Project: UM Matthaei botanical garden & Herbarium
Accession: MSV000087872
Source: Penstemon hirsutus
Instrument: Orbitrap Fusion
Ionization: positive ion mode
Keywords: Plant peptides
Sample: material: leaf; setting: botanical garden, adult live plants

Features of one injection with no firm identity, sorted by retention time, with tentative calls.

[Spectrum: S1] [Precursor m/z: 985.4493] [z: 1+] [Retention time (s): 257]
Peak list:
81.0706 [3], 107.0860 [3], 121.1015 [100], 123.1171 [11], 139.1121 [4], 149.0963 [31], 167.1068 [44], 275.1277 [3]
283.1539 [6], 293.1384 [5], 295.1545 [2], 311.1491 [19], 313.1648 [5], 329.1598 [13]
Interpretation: Tentative composition C44H73O24+.
Annotated peaks: 329.1598: C16H25O7+; 313.1648: C16H25O6+; 311.1491: C16H23O6+; 293.1384: C16H21O5+; 283.1539: C15H23O5+; 123.1171: C9H15+

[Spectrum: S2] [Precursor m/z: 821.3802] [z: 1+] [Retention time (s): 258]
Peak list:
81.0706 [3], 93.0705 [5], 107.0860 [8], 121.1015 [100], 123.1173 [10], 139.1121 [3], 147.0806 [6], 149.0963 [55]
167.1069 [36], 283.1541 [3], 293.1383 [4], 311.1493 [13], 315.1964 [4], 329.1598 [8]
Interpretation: Tentative composition C38H61O19+.
Annotated peaks: 329.1598: C16H25O7+; 311.1493: C16H23O6+; 123.1173: C9H15+; 107.0860: C8H11+; 93.0705: C7H9+

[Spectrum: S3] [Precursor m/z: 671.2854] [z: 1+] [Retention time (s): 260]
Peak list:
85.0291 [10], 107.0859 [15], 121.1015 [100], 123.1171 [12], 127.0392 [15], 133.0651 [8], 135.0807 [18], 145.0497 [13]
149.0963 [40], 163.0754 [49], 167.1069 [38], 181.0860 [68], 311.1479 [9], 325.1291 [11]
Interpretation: Low-mass fragments fit 127.0392 C6H7O3+, 123.1171 C9H15+, 107.0859 C8H11+, 85.0291 C4H5O2+. Tentative formulas, best first: C39H43O10+ (100% of fragment height).

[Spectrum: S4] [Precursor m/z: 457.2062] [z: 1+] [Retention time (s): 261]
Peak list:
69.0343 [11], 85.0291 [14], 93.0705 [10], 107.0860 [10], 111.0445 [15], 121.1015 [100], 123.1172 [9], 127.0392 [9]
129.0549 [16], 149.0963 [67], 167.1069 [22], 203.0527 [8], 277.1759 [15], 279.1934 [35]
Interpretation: Low-mass fragments fit 129.0549 C6H9O3+, 127.0392 C6H7O3+, 123.1172 C9H15+, 111.0445 C6H7O2+, 107.0860 C8H11+, 93.0705 C7H9+, 85.0291 C4H5O2+, 69.0343 C4H5O+.

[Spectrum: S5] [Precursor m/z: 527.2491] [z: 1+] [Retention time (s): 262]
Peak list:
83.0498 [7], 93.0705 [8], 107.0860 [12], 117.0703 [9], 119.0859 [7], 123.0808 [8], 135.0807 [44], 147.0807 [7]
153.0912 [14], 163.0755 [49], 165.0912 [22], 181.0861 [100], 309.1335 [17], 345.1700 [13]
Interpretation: Ion C26H39O11+, likely [M+H]+ of C26H38O11; structure open. Class: Prenol lipids.
Annotated peaks: 345.1700: C20H25O5+; 309.1335: C16H21O6+; 181.0861: C10H13O3+; 153.0912: C9H13O2+; 123.0808: C8H11O+; 119.0859: C9H11+; 117.0703: C9H9+; 107.0860: C8H11+; 93.0705: C7H9+; 83.0498: C5H7O+

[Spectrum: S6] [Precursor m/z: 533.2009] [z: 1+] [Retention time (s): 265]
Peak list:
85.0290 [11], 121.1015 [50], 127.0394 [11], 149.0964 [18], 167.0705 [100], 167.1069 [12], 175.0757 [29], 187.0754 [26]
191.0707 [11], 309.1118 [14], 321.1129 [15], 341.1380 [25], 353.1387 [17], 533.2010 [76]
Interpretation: Ion C25H34NaO11+, likely [M+Na]+ of C25H34O11; structure open. Another ion of the same compound would help confirm this.
Annotated peaks: 533.2010: precursor; 191.0707: C11H11O3+; 187.0754: C12H11O2+; 175.0757: C11H11O2+; 167.0705: C9H11O3+; 127.0394: C6H7O3+; 85.0290: C4H5O2+

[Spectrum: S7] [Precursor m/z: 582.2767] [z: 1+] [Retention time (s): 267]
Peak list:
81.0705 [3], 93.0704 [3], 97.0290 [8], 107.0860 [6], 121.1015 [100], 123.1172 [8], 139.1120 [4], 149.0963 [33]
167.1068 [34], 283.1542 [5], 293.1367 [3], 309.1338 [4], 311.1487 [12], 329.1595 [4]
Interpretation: Tentative formulas, best first: C25H44NO14+ (94% of fragment height). Top candidate: [M+NH4]+ of C25H40O14. Under C25H44NO14+: assigned ions: 329.1595 C16H25O7+, 311.1487 C16H23O6+, 309.1338 C16H21O6+, 283.1542 C15H23O5+, 123.1172 C9H15+, 107.0860 C8H11+, 97.0290 C5H5O2+.

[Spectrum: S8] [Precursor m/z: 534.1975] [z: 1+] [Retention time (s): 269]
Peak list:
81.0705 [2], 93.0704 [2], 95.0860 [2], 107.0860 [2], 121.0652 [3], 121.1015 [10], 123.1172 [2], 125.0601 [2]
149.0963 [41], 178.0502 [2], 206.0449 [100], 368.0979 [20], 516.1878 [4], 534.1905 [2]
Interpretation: Tentative composition C26H32NO11+. Class: Saccharolipids.
Annotated peaks: 368.0979: C16H18NO9+; 206.0449: C10H8NO4+

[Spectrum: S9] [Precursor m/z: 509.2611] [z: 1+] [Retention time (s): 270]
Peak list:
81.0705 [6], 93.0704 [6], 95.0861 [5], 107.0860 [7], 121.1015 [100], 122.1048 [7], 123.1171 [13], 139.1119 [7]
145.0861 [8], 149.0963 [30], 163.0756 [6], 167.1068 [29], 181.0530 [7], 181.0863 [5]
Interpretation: Tentative composition C23H41O12+. Another ion of the same compound would help confirm this.
Annotated peaks: 181.0863: C10H13O3+; 145.0861: C7H13O3+; 139.1119: C9H15O+; 123.1171: C9H15+; 107.0860: C8H11+; 95.0861: C7H11+; 93.0704: C7H9+; 81.0705: C6H9+

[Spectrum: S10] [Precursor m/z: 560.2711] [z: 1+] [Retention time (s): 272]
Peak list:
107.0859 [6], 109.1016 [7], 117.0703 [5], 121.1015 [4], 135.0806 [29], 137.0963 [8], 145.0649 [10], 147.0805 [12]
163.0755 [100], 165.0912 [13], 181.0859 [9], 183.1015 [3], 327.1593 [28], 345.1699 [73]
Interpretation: Tentative composition C26H42NO12+.
Annotated peaks: 181.0859: C10H13O3+; 145.0649: C10H9O+; 137.0963: C9H13O+; 117.0703: C9H9+; 109.1016: C8H13+; 107.0859: C8H11+

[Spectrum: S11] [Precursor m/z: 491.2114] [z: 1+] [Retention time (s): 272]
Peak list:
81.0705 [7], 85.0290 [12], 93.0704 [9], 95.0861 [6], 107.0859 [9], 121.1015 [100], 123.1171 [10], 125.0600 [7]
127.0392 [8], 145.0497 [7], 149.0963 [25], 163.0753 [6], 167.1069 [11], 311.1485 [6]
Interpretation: Ion C22H35O12+, likely [M+H]+ of C22H34O12; structure open.
Annotated peaks: 311.1485: C16H23O6+; 145.0497: C6H9O4+; 127.0392: C6H7O3+; 125.0600: C7H9O2+; 123.1171: C9H15+; 107.0859: C8H11+; 95.0861: C7H11+; 93.0704: C7H9+; 85.0290: C4H5O2+; 81.0705: C6H9+

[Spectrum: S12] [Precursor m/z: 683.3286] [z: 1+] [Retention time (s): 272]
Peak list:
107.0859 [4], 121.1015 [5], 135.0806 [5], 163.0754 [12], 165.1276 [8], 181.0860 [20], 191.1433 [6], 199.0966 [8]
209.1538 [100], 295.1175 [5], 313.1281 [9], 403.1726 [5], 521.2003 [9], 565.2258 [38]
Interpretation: Tentative composition C32H52NaO14+. A better scan would help confirm this.
Annotated peaks: 565.2258: C26H38NaO12+; 521.2003: C24H34NaO11+; 403.1726: C20H28NaO7+; 313.1281: C15H21O7+; 295.1175: C15H19O6+; 209.1538: C13H21O2+; 199.0966: C10H15O4+; 191.1433: C13H19O+; 181.0860: C10H13O3+; 165.1276: C11H17O+

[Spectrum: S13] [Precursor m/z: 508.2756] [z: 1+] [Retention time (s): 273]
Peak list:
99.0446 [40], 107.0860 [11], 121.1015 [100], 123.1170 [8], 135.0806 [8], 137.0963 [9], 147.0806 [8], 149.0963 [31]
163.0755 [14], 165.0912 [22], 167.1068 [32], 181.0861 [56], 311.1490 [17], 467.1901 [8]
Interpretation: Tentative composition C23H42NO11+. Another ion of the same compound would help confirm this.
Annotated peaks: 181.0861: C10H13O3+; 137.0963: C9H13O+; 123.1170: C9H15+; 107.0860: C8H11+; 99.0446: C5H7O2+

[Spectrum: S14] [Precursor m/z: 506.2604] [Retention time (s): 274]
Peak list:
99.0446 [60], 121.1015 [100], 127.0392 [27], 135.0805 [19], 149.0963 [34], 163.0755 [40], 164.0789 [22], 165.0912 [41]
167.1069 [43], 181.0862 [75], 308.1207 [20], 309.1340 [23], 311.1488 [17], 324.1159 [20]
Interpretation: Low-mass fragments fit 127.0392 C6H7O3+, 99.0446 C5H7O2+.

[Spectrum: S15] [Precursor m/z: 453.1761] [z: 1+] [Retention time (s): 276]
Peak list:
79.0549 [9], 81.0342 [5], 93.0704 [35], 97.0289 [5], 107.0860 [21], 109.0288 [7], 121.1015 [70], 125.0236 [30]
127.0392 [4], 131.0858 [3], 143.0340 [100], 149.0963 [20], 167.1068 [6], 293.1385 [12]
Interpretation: Ion C22H29O10+, likely [M+H]+ of C22H28O10; structure open. Class: Saccharolipids.
Annotated peaks: 293.1385: C16H21O5+; 143.0340: C6H7O4+; 127.0392: C6H7O3+; 125.0236: C6H5O3+; 109.0288: C6H5O2+; 107.0860: C8H11+; 97.0289: C5H5O2+; 93.0704: C7H9+; 81.0342: C5H5O+; 79.0549: C6H7+
